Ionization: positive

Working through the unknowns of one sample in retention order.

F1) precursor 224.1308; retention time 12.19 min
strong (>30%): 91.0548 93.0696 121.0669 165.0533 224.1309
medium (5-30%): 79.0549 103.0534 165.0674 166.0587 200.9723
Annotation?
Ion formula probably C12H18NO3+. (p = 0.83).
Annotated peaks: 79.0549 C6H7+ | 91.0548 C7H7+ | 93.0696 C7H9+ | 103.0534 C8H7+ | 165.0533 C9H9O3+ | 224.1309 C12H18NO3+ (precursor)

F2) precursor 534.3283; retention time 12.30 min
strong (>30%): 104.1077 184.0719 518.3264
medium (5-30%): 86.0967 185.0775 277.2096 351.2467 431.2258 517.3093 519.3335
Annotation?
Ion formula probably C26H49NO8P+. This scan alone may not settle the call. (p = 0.78).
Annotated peaks: 86.0967 C5H12N+ | 104.1077 C5H14NO+ | 184.0719 C5H15NO4P+

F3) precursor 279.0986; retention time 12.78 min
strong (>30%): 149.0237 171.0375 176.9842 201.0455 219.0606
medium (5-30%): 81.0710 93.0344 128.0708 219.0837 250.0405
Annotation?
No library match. No formula scored well. Low-mass fragments fit 81.0710 C6H9+.

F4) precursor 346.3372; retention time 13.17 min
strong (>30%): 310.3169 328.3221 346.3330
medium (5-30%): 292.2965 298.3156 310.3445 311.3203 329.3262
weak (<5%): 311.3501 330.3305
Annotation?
Ion formula probably C20H44NO3+. This scan alone may not settle the call.

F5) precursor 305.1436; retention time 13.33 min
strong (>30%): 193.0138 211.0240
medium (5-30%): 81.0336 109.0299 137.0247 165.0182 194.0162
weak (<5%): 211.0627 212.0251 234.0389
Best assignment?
Ion formula probably C17H21O5+. (p = 0.75).
Annotated peaks: 81.0336 C5H5O+ | 109.0299 C6H5O2+ | 137.0247 C7H5O3+ | 165.0182 C8H5O4+ | 193.0138 C9H5O5+

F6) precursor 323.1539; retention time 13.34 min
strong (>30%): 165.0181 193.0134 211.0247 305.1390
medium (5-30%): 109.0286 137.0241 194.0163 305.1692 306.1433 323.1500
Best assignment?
C17H23O6+; most likely C17H22O6 as [M+H]+. No structure assigned. (p = 0.78).
Annotated peaks: 109.0286 C6H5O2+ | 137.0241 C7H5O3+ | 165.0181 C8H5O4+ | 193.0134 C9H5O5+ | 211.0247 C9H7O6+ | 305.1390 C17H21O5+ | 323.1500 C17H23O6+ (precursor)

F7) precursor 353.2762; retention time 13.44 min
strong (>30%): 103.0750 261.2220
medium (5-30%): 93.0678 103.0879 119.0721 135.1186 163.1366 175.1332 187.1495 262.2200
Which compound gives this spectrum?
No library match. No formula scored well. Low-mass fragments fit 135.1186 C10H15+, 103.0879 C4H11N2O+.

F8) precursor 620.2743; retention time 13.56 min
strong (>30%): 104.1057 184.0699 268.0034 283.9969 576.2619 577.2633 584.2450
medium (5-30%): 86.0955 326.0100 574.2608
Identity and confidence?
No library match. No formula scored well. Neutral losses: 2 H2O to 584.2450, CH2O2 to 574.2608. Low-mass fragments fit 104.1057 C5H14NO+, 86.0955 C5H12N+. Often a marker: 104.1057 (choline), 86.0955 (leucine or isoleucine immonium); isomers are possible.

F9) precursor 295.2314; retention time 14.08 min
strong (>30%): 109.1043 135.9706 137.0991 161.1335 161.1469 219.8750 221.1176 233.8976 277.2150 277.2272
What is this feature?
Ion formula probably C18H31O3+. Much of the strong signal is not assigned to this ion.

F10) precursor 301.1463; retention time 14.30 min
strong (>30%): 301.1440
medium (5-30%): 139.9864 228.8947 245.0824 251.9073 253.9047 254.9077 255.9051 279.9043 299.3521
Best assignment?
Ion formula probably C16H22NaO4+. Another ion of the same compound would help confirm this.

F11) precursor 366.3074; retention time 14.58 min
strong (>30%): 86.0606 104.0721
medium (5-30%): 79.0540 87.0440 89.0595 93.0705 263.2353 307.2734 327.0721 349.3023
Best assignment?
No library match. Ranked ion formulas (unconfirmed): C22H40NO3+, score 0.17. Low-mass fragments fit 104.0721 C4H10NO2+, 93.0705 C7H9+, 89.0595 C4H9O2+, 87.0440 C4H7O2+, 86.0606 C4H8NO+.

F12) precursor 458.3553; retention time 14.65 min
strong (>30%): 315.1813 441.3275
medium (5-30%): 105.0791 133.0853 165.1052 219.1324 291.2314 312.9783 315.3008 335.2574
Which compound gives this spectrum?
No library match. No formula scored well. Neutral losses: NH3 to 441.3275.

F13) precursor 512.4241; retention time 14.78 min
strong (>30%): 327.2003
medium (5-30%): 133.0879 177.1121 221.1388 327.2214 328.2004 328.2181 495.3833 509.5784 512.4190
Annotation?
Ion formula probably C26H58NO8+. This scan alone may not settle the call. (p = 0.71).
Candidates for C26H54O8 [M+NH4]+, with the chance of each: Dodecylheptaglycol, CCCCCCCCCCCCOCCOCCOCCOCCOCCOCCOCCO 24% | none of these 76%
Annotated peaks: 133.0879 C6H13O3+ | 177.1121 C8H17O4+ | 221.1388 C10H21O5+ | 327.2003 C14H31O8+ | 328.2004 C13H30NO8+ | 512.4190 C26H58NO8+ (precursor)

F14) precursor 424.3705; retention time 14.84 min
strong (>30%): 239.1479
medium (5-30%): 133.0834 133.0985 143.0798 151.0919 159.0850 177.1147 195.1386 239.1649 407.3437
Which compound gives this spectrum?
Ion formula probably C22H50NO6+. This scan alone may not settle the call.

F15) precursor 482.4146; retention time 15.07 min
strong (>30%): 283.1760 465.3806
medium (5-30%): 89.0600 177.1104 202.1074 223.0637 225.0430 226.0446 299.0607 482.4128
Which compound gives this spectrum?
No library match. No formula scored well. Neutral losses: NH3 to 465.3806. Low-mass fragments fit 89.0600 C4H9O2+.

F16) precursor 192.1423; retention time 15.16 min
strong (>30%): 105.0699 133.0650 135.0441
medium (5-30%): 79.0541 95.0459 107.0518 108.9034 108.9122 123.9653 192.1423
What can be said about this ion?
Ion formula probably C12H18NO+. This scan alone may not settle the call. (p = 0.86).
Annotated peaks: 79.0541 C6H7+ | 105.0699 C8H9+ | 133.0650 C9H9O+

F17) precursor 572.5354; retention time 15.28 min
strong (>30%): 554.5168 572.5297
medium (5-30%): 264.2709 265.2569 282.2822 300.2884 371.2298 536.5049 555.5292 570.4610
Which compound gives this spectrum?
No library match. Ranked ion formulas (unconfirmed): C34H70NO5+, score 0.14. Neutral losses: H2O to 554.5168.

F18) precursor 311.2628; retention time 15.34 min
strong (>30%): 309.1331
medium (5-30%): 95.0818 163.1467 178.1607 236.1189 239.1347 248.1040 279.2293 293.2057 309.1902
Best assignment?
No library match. No formula scored well.

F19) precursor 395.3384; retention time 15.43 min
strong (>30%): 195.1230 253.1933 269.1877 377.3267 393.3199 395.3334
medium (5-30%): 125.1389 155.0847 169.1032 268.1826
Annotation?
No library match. No formula scored well. Neutral losses: H2O to 377.3267.

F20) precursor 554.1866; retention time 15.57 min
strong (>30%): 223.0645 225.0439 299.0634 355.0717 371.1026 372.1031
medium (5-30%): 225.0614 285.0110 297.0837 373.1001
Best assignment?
Likely siloxane background ion. (p = 0.95)

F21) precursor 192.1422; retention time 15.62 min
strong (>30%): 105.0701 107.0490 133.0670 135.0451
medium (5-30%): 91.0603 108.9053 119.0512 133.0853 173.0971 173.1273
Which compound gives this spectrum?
Ion formula probably C12H18NO+. This scan alone may not settle the call. Much of the strong signal is not assigned to this ion.

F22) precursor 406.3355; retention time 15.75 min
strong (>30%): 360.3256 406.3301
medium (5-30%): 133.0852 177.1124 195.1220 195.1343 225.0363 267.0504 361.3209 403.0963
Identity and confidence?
Ion formula probably C25H44NO3+.

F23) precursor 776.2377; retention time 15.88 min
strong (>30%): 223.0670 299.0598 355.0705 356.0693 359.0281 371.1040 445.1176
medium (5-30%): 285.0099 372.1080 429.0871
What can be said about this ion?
Likely siloxane background ion. This scan alone may not settle the call. (p = 0.93)

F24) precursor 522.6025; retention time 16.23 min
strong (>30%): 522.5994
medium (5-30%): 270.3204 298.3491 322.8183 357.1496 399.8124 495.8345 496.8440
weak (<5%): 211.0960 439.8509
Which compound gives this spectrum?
Ion formula probably C36H76N+.

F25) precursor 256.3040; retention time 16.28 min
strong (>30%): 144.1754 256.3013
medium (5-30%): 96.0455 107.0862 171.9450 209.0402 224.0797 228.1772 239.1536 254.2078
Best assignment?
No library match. No formula scored well.

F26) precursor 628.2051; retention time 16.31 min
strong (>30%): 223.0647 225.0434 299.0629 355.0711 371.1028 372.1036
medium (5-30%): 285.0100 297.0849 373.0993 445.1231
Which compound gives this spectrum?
Likely siloxane background ion. (p = 0.95)

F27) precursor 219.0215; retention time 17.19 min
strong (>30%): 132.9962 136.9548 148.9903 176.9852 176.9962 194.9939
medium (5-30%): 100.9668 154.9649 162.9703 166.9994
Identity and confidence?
Probably not a sample metabolite as such: iron adduct ion, FeC6H13NO4+. (p = 0.88)

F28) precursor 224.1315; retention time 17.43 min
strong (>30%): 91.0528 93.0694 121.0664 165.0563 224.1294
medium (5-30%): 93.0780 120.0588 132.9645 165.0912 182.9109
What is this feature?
Ion formula probably C12H18NO3+. (p = 0.83).
Annotated peaks: 91.0528 C7H7+ | 93.0694 C7H9+ | 121.0664 C8H9O+ | 165.0563 C9H9O3+ | 165.0912 C10H13O2+ | 224.1294 C12H18NO3+ (precursor)

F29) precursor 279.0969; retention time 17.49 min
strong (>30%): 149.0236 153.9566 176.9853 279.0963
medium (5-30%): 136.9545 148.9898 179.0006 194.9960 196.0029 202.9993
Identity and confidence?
Likely metal adduct ion. (p = 0.58)

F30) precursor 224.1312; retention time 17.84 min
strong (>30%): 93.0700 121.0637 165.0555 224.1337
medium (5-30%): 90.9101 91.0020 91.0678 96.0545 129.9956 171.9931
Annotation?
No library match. Ranked ion formulas (unconfirmed): C12H18NO3+, score 0.31. Neutral losses: C3H9N to 165.0555.
